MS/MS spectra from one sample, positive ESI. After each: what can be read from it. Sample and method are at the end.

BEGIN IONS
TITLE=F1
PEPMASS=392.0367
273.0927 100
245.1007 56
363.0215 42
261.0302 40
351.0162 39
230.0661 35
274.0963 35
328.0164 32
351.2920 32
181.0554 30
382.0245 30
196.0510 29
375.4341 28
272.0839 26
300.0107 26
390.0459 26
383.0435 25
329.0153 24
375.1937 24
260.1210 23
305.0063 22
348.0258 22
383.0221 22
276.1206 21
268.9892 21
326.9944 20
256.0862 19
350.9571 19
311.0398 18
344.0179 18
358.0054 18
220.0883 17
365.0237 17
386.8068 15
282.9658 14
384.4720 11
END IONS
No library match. No confident formula. Precursor loses HCN to 365.0237, CH2O2 + H2O to 328.0164. RT = 3.7 min

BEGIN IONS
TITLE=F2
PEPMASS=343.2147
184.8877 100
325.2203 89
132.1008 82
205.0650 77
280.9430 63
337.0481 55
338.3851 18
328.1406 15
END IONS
Ion formula C16H32NaO6+; adduct and structure open. Another ion of the same compound would help confirm this. RT = 4.6 min

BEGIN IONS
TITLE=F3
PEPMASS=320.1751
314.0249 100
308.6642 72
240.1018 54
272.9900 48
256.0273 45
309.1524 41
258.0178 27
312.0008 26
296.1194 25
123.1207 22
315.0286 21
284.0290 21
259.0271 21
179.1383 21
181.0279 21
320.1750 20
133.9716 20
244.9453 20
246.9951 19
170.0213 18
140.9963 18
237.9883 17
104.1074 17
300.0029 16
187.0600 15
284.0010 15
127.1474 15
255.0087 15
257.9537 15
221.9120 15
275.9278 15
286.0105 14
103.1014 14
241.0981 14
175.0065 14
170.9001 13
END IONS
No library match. No confident formula. Low-mass fragments fit 127.1474 C9H19+, 104.1074 C5H14NO+. RT = 6.7 min

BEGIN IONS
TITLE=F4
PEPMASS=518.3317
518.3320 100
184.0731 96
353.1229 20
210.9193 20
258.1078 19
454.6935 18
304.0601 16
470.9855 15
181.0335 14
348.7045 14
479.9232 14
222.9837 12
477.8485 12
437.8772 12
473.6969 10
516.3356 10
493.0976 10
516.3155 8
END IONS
Ion formula probably C26H49NO7P+. This scan alone may not settle the call. RT = 5.5 min

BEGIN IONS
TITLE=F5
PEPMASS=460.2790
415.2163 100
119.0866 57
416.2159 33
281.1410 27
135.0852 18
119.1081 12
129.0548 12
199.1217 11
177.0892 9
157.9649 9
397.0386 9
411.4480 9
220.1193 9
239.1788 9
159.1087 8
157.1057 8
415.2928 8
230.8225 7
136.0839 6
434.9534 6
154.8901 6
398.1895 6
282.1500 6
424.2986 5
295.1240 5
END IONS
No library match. No confident formula. Precursor loses C2H7N to 415.2163. Low-mass fragments fit 119.1081 C6H15O2+, 119.0866 C9H11+. RT = 5.1 min

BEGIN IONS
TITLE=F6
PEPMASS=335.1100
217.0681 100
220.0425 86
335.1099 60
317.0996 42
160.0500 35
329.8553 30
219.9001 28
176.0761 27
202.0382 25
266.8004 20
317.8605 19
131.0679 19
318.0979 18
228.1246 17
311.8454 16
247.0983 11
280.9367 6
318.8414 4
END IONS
C16H19N2O4S+; most likely C16H18N2O4S as [M+H]+. No structure assigned. Estimated probability 0.70. RT = 4.3 min.
Structure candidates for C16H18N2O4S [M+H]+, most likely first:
- Penicillin G, CC1(C)SC2C(NC(=O)Cc3ccccc3)C(=O)N2C1C(=O)O: 0.17
- not listed: 0.83
Assigned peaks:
- 335.1099 C16H19N2O4S+ precursor
- 317.0996 C16H17N2O3S+ (loss of H2O)
- 217.0681 C13H13OS+
- 176.0761 C7H14NO2S+

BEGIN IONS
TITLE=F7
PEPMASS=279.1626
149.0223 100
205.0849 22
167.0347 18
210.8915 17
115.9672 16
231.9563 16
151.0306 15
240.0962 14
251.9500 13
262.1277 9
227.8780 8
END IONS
[M+H]+ of C16H22O4; a weak lead is Dibutyl phthalate, CCCCOC(=O)c1ccccc1C(=O)OCCCC or something close to it. Estimated probability 0.53. RT = 6.1 min.
Structure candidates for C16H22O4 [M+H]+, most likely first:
- Dibutyl phthalate, CCCCOC(=O)c1ccccc1C(=O)OCCCC: 0.26
- Diisobutyl phthalate, CC(C)COC(=O)c1ccccc1C(=O)OCC(C)C: 0.04
- not listed: 0.70
Assigned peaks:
- 205.0849 C12H13O3+ (loss of C4H10O)
- 167.0347 C8H7O4+
- 149.0223 C8H5O3+

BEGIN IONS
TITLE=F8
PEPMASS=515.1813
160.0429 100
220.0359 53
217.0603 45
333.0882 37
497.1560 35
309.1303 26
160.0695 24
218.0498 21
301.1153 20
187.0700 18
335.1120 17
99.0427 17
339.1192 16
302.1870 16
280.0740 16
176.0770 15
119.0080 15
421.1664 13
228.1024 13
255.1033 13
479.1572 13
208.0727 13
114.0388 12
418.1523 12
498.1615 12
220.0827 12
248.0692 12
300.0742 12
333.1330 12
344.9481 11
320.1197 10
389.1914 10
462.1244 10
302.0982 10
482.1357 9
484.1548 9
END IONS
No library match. No confident formula. Precursor loses 2 H2O to 479.1572, C6H12O6 to 335.1120. RT = 3.0 min

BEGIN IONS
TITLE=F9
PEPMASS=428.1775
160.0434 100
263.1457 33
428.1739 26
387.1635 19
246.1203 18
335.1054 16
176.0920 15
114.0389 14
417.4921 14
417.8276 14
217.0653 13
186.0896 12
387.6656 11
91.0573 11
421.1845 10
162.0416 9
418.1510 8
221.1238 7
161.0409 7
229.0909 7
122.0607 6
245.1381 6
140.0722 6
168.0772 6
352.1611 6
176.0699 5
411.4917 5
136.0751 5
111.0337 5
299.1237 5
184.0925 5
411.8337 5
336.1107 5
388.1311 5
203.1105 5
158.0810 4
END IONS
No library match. No confident formula. RT = 3.0 min

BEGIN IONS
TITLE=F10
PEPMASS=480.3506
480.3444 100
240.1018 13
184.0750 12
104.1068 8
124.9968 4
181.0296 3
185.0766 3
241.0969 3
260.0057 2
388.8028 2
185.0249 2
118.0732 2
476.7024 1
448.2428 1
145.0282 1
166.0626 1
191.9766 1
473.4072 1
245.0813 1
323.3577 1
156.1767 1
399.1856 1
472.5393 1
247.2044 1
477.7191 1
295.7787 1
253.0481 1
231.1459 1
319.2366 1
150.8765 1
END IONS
Ion formula C24H51NO6P+; adduct and structure open. RT = 6.2 min

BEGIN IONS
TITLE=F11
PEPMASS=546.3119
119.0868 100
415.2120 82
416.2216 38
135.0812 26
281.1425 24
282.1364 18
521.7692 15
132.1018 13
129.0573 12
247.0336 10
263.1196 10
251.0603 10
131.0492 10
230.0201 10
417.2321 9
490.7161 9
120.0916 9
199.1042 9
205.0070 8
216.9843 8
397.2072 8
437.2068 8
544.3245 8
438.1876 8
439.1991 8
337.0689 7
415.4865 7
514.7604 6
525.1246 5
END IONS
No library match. Ranked ion formulas (unconfirmed): C27H48NO8S+ 0.13. RT = 5.1 min

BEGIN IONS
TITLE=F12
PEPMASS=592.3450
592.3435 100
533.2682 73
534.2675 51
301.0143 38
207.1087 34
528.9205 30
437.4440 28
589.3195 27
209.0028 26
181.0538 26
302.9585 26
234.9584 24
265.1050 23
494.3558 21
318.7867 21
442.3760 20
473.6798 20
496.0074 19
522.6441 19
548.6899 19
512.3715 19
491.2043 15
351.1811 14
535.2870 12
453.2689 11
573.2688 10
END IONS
Ion formula probably C30H52NNaO7P+. Another ion of the same compound would help confirm this. RT = 5.9 min

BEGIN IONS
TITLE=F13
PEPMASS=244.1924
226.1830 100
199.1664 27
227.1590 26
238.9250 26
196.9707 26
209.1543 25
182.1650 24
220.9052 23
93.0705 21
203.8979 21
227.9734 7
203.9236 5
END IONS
Ion formula probably C13H26NO3+. RT = 4.1 min

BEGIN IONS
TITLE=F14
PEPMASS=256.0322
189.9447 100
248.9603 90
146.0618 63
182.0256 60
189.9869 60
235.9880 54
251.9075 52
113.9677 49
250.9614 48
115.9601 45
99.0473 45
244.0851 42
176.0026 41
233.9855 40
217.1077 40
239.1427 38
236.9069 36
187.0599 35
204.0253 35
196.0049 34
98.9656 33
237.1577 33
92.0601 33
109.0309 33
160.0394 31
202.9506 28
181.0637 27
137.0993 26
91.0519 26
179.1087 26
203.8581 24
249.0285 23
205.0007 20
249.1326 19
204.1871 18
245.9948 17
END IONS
Ion formula probably C12H12Cl2NO+. Much of the strong signal is not assigned to this ion. RT = 3.7 min

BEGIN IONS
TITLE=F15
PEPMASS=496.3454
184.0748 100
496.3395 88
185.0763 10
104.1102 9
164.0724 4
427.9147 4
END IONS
Ion formula C24H51NO7P+; adduct and structure open. Class: Glycerophospholipids. This scan alone may not settle the call. Estimated probability 0.93. RT = 6.0 min.
Assigned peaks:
- 496.3395 C24H51NO7P+ precursor
- 164.0724 C9H10NO2+

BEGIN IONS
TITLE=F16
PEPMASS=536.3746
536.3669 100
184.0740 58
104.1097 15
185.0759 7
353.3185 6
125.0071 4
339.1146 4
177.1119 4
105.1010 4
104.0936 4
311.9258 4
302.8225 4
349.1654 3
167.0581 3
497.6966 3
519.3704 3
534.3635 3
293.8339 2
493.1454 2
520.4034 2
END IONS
A weak lead: LPC 19:1, C27H54NO7P, [M+H]+. Estimated probability 0.67. RT = 6.5 min.
Assigned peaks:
- 353.3185 C26H41+
- 184.0740 C5H15NO4P+

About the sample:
Species: Homo sapiens
Instrument: maXis
Preparation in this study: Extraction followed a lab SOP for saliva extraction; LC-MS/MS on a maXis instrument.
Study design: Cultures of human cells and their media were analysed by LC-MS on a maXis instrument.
Method: maXis
Material: cell culture
Data set: Human cell cultures
Tags: cell cultures, media
